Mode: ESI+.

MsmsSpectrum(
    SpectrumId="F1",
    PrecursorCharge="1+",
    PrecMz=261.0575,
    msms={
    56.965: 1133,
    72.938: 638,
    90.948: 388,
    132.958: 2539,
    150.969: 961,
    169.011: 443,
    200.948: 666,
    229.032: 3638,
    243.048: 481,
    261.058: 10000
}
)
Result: Likely formula C8H14O8 ([M+Na]+, ion C8H14NaO8+). RT = 2.6 min

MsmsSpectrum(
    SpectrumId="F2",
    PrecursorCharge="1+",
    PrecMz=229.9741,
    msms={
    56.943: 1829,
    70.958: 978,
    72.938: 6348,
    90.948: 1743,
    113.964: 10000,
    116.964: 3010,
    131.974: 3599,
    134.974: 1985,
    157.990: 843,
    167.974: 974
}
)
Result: Reads as inorganic or metal-containing ion. Estimated probability 0.80. RT = 2.7 min

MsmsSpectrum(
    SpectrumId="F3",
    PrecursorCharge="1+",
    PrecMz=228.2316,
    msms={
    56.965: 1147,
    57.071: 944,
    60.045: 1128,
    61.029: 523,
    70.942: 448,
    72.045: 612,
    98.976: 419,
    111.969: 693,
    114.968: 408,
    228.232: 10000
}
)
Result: Likely formula C14H29NO ([M+H]+, ion C14H30NO+). RT = 2.6 min

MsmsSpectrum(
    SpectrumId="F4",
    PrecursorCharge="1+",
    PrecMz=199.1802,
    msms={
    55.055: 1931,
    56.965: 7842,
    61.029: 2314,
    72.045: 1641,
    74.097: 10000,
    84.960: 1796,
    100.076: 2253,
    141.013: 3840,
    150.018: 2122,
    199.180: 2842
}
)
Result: Likely formula C11H22N2O ([M+H]+, ion C11H23N2O+). Some main peaks are unassigned, so the spectrum may be mixed. RT = 2.6 min

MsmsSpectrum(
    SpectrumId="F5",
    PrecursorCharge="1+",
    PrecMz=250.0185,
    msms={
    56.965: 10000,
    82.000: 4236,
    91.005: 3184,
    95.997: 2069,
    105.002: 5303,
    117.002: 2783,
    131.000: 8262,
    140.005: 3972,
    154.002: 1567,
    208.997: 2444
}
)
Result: No confident formula. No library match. RT = 2.6 min

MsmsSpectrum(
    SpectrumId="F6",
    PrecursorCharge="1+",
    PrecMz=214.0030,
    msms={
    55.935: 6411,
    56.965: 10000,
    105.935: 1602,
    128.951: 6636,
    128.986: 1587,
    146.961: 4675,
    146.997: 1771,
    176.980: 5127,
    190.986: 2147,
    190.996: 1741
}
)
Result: Reads as inorganic or metal-containing ion. Estimated probability 0.80. RT = 2.5 min

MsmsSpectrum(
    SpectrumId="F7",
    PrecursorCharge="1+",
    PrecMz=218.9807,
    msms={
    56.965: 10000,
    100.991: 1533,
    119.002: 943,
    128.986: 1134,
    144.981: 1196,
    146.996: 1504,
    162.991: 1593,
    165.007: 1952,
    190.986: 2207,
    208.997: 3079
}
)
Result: Likely calcium adduct ion: CaC5H7O7+. Estimated probability 0.85. RT = 2.7 min

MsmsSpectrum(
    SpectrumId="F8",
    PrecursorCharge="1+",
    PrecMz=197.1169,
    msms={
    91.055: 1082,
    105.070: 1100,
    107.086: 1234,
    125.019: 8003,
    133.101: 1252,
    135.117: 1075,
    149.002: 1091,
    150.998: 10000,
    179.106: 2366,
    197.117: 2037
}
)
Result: Likely formula C11H16O3 ([M+H]+, ion C11H17O3+). Some main peaks are unassigned, so the spectrum may be mixed. RT = 2.6 min

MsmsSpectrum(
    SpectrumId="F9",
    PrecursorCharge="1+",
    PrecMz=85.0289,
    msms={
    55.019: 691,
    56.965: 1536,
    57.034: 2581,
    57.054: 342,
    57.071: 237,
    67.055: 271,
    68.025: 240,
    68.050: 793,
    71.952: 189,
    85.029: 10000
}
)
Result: Likely formula C4H4O2 ([M+H]+, ion C4H5O2+). Estimated probability 0.83. RT = 2.5 min.
Candidates for C4H4O2 [M+H]+, with the chance of each: 2(5H)-Furanone, O=C1C=CCO1: 19%; none of these: 81%
Fragment ions: m/z 85.029 C4H5O2+ precursor; m/z 57.034 C3H5O+ loss of CO; m/z 55.019 C3H3O+ loss of CH2O

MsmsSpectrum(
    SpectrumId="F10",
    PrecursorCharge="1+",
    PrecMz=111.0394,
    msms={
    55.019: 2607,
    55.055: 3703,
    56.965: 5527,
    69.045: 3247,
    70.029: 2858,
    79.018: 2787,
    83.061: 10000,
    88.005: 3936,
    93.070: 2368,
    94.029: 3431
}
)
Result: No confident formula. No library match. RT = 2.6 min

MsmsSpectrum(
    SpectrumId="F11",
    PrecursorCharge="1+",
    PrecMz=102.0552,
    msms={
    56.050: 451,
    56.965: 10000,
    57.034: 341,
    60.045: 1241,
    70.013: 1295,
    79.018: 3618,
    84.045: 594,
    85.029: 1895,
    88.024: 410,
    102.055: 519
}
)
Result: Tentative composition C4H8NO2+. Some main peaks are unassigned, so the spectrum may be mixed. RT = 2.5 min

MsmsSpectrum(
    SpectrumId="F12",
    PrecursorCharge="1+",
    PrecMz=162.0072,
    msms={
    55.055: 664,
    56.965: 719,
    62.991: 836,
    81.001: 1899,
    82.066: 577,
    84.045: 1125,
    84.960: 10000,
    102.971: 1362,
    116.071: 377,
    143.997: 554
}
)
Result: Likely calcium adduct ion: CaC3H8NO4+. Estimated probability 0.66. RT = 2.6 min

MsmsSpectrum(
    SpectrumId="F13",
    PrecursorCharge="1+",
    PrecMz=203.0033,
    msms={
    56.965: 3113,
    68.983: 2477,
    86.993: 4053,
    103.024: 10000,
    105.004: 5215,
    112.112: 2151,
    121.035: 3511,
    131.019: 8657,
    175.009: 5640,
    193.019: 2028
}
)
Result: Precursor loses CO to 175.009. No confident formula. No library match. RT = 2.6 min

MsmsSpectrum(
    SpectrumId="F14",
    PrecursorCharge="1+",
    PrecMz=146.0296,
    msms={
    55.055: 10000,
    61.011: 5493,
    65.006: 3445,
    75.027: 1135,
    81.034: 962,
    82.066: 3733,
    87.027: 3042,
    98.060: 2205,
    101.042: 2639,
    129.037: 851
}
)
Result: Fragments with one fitting formula: 82.066 C5H8N+, 81.034 C5H5O+, 55.055 C4H7+. No confident formula. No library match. RT = 2.6 min

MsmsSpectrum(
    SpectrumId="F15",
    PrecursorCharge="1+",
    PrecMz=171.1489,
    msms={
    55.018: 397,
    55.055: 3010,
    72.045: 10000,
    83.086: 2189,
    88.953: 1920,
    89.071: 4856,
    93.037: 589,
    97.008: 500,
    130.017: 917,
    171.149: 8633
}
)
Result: Likely formula C9H18N2O ([M+H]+, ion C9H19N2O+). Estimated probability 0.86. RT = 2.7 min.
Candidates for C9H18N2O [M+H]+, with the chance of each: 3-Cyclohexyl-1,1-dimethylurea, CN(C)C(=O)NC1CCCCC1: 37%; none of these: 63%
Fragment ions: m/z 171.149 C9H19N2O+ precursor; m/z 89.071 C3H9N2O+ loss of C6H10; m/z 83.086 C6H11+ loss of C3H8N2O; m/z 72.045 C3H6NO+ loss of C6H13N; m/z 55.055 C4H7+

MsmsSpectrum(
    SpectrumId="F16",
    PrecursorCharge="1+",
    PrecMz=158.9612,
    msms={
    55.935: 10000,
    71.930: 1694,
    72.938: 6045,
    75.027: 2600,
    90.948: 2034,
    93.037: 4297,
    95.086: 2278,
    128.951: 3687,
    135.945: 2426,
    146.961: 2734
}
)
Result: Reads as inorganic or metal-containing ion. Estimated probability 0.80. RT = 2.7 min

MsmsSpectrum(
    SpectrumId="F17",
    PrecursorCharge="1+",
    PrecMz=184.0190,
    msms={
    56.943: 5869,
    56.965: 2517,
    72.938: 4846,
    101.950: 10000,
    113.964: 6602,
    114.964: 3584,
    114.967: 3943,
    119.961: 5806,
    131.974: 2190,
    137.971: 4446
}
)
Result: Reads as inorganic or metal-containing ion. Estimated probability 0.80. RT = 2.5 min

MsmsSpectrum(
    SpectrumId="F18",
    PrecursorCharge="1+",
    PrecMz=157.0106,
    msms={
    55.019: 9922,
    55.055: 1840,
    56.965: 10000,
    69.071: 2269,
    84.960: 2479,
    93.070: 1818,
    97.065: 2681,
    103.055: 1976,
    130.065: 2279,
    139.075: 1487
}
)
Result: Fragments with one fitting formula: 55.019 C3H3O+. No confident formula. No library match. RT = 2.7 min

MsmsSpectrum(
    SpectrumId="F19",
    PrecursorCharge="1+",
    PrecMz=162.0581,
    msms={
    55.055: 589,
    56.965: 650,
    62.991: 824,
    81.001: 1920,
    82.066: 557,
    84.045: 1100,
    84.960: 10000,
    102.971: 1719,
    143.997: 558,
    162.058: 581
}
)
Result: Tentative composition C6H12NO2S+. Some main peaks are unassigned, so the spectrum may be mixed. RT = 2.6 min

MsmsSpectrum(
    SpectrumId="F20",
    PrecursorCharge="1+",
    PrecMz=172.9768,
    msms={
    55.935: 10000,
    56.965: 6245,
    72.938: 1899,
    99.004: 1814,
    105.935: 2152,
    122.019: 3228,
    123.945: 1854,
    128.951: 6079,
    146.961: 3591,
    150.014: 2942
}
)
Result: Likely iron adduct ion: FeC5H6N2Na+. Estimated probability 0.92. RT = 2.5 min

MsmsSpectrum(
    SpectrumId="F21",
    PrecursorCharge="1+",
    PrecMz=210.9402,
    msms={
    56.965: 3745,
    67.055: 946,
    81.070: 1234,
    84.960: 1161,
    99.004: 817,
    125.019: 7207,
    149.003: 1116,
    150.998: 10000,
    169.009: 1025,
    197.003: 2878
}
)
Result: No confident formula. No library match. RT = 2.6 min

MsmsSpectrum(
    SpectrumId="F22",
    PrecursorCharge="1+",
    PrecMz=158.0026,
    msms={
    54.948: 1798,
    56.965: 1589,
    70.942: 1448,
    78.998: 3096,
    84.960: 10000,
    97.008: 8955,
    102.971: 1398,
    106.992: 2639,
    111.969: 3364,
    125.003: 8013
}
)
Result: Likely calcium adduct ion: CaC6H4N3+. Estimated probability 0.67. RT = 2.7 min

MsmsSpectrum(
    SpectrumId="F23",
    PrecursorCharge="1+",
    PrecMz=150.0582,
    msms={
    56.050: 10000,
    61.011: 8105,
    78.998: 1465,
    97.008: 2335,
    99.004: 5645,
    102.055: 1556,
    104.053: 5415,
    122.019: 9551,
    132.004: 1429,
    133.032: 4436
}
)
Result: [M+H]+ of C5H11NO2S, probably Methionine, CSCCC(N)C(=O)O. Likely class: Carboxylic acids and derivatives. Estimated probability 0.90. RT = 2.6 min.
Candidates for C5H11NO2S [M+H]+, with the chance of each: Methionine, CSCCC(N)C(=O)O: 90%; none of these: 10%
Fragment ions: m/z 133.032 C5H9O2S+ loss of NH3; m/z 104.053 C4H10NS+ loss of CH2O2; m/z 102.055 C4H8NO2+ loss of CH4S; m/z 61.011 C2H5S+ loss of C3H7NO2; m/z 56.050 C3H6N+ loss of C2H6O2S

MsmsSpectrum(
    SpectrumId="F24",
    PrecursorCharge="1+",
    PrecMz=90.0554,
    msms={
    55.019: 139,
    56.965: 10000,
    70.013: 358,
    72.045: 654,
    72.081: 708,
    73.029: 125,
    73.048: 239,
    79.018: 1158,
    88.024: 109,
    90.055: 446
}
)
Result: Tentative composition C3H8NO2+. Some main peaks are unassigned, so the spectrum may be mixed. RT = 2.7 min

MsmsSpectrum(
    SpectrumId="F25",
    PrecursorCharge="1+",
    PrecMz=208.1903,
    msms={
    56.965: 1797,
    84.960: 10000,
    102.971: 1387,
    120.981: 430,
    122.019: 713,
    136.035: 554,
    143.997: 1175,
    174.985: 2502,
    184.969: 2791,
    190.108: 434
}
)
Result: Reads as inorganic or metal-containing ion. Estimated probability 0.80. RT = 2.6 min

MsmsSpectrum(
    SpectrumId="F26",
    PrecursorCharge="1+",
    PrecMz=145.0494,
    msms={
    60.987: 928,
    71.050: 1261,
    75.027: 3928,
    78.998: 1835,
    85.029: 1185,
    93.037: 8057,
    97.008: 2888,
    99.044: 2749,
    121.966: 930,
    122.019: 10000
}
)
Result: The ion is C6H9O4+. Some main peaks are unassigned, so the spectrum may be mixed. RT = 2.6 min

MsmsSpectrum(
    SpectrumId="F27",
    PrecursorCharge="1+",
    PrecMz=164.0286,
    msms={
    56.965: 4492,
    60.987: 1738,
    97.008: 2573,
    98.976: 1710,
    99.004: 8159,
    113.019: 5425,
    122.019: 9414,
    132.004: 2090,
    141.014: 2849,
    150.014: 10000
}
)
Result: Precursor loses CH4O to 132.004, C2H2O to 122.019. No confident formula. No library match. RT = 2.5 min

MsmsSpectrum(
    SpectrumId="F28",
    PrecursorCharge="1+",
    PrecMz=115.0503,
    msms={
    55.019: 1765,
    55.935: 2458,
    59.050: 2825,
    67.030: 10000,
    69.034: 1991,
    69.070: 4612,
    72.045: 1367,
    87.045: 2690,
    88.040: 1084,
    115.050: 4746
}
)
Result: Tentative composition C4H7N2O2+. Estimated probability 0.66. RT = 2.6 min.
Fragment ions: m/z 115.050 C4H7N2O2+ precursor; m/z 88.040 C3H6NO2+ loss of HCN; m/z 72.045 C3H6NO+ loss of HNCO; m/z 67.030 C3H3N2+ loss of CH4O2; m/z 59.050 C3H7O+ loss of CN2O; m/z 55.019 C3H3O+ loss of CH4N2O

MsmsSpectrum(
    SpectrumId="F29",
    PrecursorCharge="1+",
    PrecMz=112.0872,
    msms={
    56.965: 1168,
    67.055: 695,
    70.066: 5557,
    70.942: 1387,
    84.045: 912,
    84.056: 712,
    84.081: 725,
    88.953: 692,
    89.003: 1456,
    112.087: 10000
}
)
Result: The ion is C5H10N3+. A better scan would help confirm this. RT = 2.7 min

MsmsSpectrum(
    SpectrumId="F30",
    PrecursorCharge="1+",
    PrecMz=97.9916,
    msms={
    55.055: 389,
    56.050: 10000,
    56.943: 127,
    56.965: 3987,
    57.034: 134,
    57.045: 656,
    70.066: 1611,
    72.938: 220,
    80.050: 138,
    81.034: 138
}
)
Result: No confident formula. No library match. RT = 2.6 min

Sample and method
Organism or sample type: Arabidopsis thaliana
Acquired on: Q Exactive
Preparation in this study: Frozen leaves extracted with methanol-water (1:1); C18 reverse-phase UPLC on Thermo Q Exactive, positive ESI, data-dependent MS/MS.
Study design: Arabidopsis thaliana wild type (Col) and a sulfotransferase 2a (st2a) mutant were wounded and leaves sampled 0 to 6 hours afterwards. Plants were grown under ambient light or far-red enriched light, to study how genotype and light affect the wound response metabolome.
Sample metadata: setting: far-red enriched light; treatment: wounding; method: C18 reverse phase, positive ESI, Q Exactive; genotype: wild type (Col); time: 0 h after wounding; material: leaves; extract: methanol-water (1:1)
Project: Athaliana WT mutant 0-6h positive mode
Repository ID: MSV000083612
